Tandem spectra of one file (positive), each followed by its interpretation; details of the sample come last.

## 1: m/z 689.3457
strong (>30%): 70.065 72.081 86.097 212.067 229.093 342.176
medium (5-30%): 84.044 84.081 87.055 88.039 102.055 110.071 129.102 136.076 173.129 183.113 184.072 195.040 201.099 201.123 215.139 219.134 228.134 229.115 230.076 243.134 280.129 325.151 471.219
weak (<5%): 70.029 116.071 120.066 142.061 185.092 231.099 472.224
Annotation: Tentative composition C28H49N8O12+. It comes off at 109 s.
Peak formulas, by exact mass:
  243.134 C11H19N2O4+
  230.076 C8H12N3O5+
  228.134 C10H18N3O3+
  215.139 C10H19N2O3+
  212.067 C8H10N3O4+
  201.123 C9H17N2O3+
  201.099 C7H13N4O3+
  184.072 C7H10N3O3+
  183.113 C9H15N2O2+
  173.129 C8H17N2O2+
  142.061 C5H8N3O2+
  136.076 C8H10NO+
  129.102 C6H13N2O+
  116.071 C5H10NO2+
  110.071 C5H8N3+
  102.055 C4H8NO2+
  88.039 C3H6NO2+
  87.055 C3H7N2O+
  86.097 C5H12N+
  84.081 C5H10N+
  84.044 C4H6NO+
  72.081 C4H10N+
  70.065 C4H8N+
  70.029 C3H4NO+
Ranked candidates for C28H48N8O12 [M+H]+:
  CCC(C)C(NC(=O)C(CCC(=O)O)NC(=O)C(NC(=O)C(CC(N)=O)NC(=O)C(N)CC(N)=O)C(C)C)C(=O)NC(C(=O)O)C(C)O (in silico) (6%)
  CC(C)CC(NC(=O)C(NC(=O)C(CCC(N)=O)NC(=O)C(CCC(N)=O)NC(=O)C(N)CC(=O)O)C(C)C)C(=O)NC(CO)C(=O)O (5%)
  CCC(C)C(NC(=O)C(CCC(=O)O)NC(=O)C(NC(=O)C(CO)NC(=O)C(N)CCC(N)=O)C(C)C)C(=O)NC(CC(N)=O)C(=O)O (3%)
  none of these (86%)

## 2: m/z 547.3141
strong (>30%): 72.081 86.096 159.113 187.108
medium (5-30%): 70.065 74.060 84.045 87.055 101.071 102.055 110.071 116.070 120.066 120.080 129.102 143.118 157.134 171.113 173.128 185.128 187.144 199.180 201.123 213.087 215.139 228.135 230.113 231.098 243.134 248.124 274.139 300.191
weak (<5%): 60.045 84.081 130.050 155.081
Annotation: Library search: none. Formula: undetermined. By mass alone: 129.102 C6H13N2O+, 116.070 C5H10NO2+, 102.055 C4H8NO2+, 101.071 C4H9N2O+, 87.055 C3H7N2O+, 86.096 C5H12N+, 84.045 C4H6NO+, 74.060 C3H8NO+, 72.081 C4H10N+, 70.065 C4H8N+. It comes off at 109 s.

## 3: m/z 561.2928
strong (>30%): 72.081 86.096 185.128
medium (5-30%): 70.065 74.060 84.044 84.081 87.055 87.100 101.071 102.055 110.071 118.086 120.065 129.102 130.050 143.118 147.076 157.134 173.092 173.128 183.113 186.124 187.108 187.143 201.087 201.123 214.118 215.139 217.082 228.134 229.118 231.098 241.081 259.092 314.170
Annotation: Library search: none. Formula: undetermined. By mass alone: 147.076 C5H11N2O3+, 143.118 C7H15N2O+, 130.050 C5H8NO3+, 118.086 C5H12NO2+, 110.071 C5H8N3+, 102.055 C4H8NO2+, 101.071 C4H9N2O+, 87.055 C3H7N2O+, 86.096 C5H12N+, 84.081 C5H10N+, 84.044 C4H6NO+, 74.060 C3H8NO+, 72.081 C4H10N+, 70.065 C4H8N+. It comes off at 109 s.

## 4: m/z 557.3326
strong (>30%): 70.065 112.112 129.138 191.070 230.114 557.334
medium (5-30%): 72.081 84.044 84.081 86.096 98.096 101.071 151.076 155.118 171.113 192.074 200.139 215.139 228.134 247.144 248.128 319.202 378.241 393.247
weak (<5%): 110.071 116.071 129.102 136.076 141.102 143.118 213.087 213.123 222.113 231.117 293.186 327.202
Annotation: Likely formula C30H44N4O6 ([M+H]+, ion C30H45N4O6+). It comes off at 110 s.
Peak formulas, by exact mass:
  557.334 C30H45N4O6+ (precursor)
  393.247 C29H31N+•
  327.202 C15H27N4O4+
  319.202 C18H27N2O3+
  293.186 C16H25N2O3+
  248.128 C14H18NO3+
  247.144 C14H19N2O2+
  230.114 C9H16N3O4+
  228.134 C10H18N3O3+
  222.113 C12H16NO3+
  215.139 C10H19N2O3+
  213.123 C10H17N2O3+
  213.087 C9H13N2O4+
  200.139 C9H18N3O2+
  191.070 C11H11O3+
  171.113 C8H15N2O2+
  155.118 C8H15N2O+
  151.076 C9H11O2+
  143.118 C7H15N2O+
  136.076 C8H10NO+
  129.138 C7H17N2+
  129.102 C6H13N2O+
  116.071 C5H10NO2+
  112.112 C7H14N+
  110.071 C5H8N3+
  101.071 C4H9N2O+
  98.096 C6H12N+
  86.096 C5H12N+
  84.081 C5H10N+
  84.044 C4H6NO+
  72.081 C4H10N+
  70.065 C4H8N+

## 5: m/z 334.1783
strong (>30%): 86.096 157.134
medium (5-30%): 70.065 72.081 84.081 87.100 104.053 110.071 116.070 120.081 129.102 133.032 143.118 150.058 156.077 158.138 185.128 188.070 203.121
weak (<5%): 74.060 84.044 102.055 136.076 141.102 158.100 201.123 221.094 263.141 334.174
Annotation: Tentatively Ala-Leu-Met, CSCCC(NC(=O)C(CC(C)C)NC(=O)C(C)N)C(=O)O or a related isomer (C14H27N3O4S, [M+H]+). It comes off at 110 s.
Peak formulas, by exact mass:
  203.121 C9H19N2OS+
  185.128 C9H17N2O2+
  158.100 C8H16NS+
  157.134 C8H17N2O+
  156.077 C6H10N3O2+
  150.058 C5H12NO2S+
  143.118 C7H15N2O+
  133.032 C5H9O2S+
  129.102 C6H13N2O+
  116.070 C5H10NO2+
  110.071 C5H8N3+
  104.053 C4H10NS+
  86.096 C5H12N+
  84.081 C5H10N+
  74.060 C3H8NO+
  72.081 C4H10N+
  70.065 C4H8N+
Ranked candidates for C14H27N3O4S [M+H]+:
  Ala-Leu-Met, CSCCC(NC(=O)C(CC(C)C)NC(=O)C(C)N)C(=O)O (20%)
  Ala-Ile-Met, CCC(C)C(NC(=O)C(C)N)C(=O)NC(CCSC)C(=O)O (12%)
  none of these (68%)

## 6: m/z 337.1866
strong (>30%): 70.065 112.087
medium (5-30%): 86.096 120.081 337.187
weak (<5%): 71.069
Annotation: Tentative composition C16H25N4O4+. This ion alone may not settle the call. It comes off at 110 s.
Peak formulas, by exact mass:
  337.187 C16H25N4O4+ (precursor)
  112.087 C5H10N3+
  86.096 C5H12N+
  70.065 C4H8N+

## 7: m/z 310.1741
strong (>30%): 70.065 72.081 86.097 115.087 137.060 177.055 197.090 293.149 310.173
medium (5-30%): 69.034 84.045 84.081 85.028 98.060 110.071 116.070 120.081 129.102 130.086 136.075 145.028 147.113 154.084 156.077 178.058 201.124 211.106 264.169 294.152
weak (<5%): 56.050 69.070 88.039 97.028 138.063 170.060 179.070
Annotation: Likely formula C13H25N3O4 ([M+Na]+, ion C13H25N3NaO4+). It comes off at 110 s.
Peak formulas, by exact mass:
  310.173 C13H25N3NaO4+ (precursor)
  264.169 C12H23N3NaO2+ (loss of CH2O2)
  211.106 C8H16N2NaO3+ (loss of C5H9NO)
  201.124 C9H17N2O3+
  197.090 C7H14N2NaO3+
  179.070 C10H11O3+
  170.060 C11H8NO+
  156.077 C6H10N3O2+
  154.084 C6H13NNaO2+
  147.113 C6H15N2O2+
  145.028 C9H5O2+
  137.060 C8H9O2+
  136.075 C8H10NO+
  130.086 C6H12NO2+
  129.102 C6H13N2O+
  116.070 C5H10NO2+
  115.087 C5H11N2O+
  110.071 C5H8N3+
  98.060 C5H8NO+
  97.028 C5H5O2+
  88.039 C3H6NO2+
  86.097 C5H12N+
  85.028 C4H5O2+
  84.081 C5H10N+
  84.045 C4H6NO+
  72.081 C4H10N+
  70.065 C4H8N+
  69.070 C5H9+
  69.034 C4H5O+
  56.050 C3H6N+

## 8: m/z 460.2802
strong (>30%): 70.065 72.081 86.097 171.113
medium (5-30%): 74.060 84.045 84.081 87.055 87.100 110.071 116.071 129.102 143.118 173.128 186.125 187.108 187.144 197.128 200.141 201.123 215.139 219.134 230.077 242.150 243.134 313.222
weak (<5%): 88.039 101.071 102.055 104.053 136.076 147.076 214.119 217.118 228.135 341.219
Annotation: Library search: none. Candidate ion formulas, none certain: C25H38N3O5+ (100% of fragment height). By mass alone: 116.071 C5H10NO2+, 87.055 C3H7N2O+, 86.097 C5H12N+, 84.081 C5H10N+, 84.045 C4H6NO+, 74.060 C3H8NO+, 72.081 C4H10N+, 70.065 C4H8N+. It comes off at 111 s.

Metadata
Sample origin: Mus musculus
Acquired on: Q Exactive
Material: feces
Method: C18 UHPLC, Q Exactive, positive mode
Strain: C57BL/6N
Project: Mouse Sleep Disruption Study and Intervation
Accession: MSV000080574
